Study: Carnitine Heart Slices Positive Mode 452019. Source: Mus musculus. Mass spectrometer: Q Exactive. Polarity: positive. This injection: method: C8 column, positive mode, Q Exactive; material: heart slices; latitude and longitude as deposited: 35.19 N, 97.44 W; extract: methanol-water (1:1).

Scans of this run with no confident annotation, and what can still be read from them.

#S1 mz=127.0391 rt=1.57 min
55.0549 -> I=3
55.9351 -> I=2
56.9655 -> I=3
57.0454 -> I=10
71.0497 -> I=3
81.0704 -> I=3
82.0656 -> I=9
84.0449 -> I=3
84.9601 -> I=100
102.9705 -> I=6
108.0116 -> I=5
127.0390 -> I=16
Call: Ion formula probably C6H7O3+. The call may need more than this one scan. Much of the strong signal is not assigned to this ion.

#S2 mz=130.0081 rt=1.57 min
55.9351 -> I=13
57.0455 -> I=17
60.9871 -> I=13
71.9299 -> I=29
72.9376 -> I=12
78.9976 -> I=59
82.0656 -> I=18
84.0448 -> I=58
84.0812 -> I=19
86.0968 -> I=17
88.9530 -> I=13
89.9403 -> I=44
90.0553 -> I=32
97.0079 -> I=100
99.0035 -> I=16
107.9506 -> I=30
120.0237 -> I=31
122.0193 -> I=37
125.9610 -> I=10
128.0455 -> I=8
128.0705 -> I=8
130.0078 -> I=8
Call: No confident formula. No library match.

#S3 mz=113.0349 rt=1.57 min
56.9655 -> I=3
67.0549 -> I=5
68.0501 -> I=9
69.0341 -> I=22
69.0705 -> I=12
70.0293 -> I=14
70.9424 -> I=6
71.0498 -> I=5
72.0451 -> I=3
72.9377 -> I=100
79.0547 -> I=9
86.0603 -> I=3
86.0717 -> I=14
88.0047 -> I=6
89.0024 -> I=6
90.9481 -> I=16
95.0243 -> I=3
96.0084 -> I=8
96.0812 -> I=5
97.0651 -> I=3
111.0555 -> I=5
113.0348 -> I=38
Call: The ion is C4H5N2O2+. A better scan would help confirm this. Much of the strong signal is not assigned to this ion.

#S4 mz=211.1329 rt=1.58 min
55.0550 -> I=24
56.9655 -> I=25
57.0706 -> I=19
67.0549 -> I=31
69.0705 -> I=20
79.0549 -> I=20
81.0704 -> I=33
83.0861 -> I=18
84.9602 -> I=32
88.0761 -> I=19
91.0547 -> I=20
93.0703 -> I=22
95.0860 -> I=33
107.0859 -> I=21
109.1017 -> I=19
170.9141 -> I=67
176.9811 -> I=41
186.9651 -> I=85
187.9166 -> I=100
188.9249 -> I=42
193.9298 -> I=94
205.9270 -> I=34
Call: Ion formula probably C12H19O3+. Much of the strong signal is not assigned to this ion.

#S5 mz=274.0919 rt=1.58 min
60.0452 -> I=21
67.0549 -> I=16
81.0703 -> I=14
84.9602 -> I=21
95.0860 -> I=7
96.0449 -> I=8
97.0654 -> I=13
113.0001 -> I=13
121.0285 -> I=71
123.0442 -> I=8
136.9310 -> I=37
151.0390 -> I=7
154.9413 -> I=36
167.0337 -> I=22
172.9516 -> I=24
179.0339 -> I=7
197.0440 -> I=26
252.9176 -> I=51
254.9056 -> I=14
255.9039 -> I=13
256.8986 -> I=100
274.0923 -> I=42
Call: The ion is C11H16NO7+. Much of the strong signal is not assigned to this ion.

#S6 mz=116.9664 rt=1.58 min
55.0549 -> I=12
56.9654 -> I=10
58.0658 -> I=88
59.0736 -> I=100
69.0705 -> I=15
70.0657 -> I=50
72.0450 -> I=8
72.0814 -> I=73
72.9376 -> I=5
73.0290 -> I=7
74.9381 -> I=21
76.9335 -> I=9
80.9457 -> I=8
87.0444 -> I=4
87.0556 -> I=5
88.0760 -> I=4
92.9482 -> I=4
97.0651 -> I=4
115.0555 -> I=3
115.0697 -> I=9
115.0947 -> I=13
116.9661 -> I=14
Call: No confident formula. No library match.

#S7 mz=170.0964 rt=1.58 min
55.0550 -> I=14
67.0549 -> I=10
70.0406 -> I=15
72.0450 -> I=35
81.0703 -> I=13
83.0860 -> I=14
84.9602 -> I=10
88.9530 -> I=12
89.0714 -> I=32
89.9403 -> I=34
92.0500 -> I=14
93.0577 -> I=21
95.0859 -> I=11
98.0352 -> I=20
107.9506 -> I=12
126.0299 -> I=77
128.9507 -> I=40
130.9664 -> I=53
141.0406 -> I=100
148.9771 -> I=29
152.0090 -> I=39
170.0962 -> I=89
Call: Ion formula probably C12H12N+. A better scan would help confirm this.

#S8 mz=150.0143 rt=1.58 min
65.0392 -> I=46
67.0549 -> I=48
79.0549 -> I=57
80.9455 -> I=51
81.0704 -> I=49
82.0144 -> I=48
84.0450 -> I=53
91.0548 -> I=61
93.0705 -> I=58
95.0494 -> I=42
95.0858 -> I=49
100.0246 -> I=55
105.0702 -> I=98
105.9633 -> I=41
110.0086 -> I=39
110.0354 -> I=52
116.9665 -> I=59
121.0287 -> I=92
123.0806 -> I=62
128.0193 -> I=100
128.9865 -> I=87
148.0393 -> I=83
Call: No confident formula. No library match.
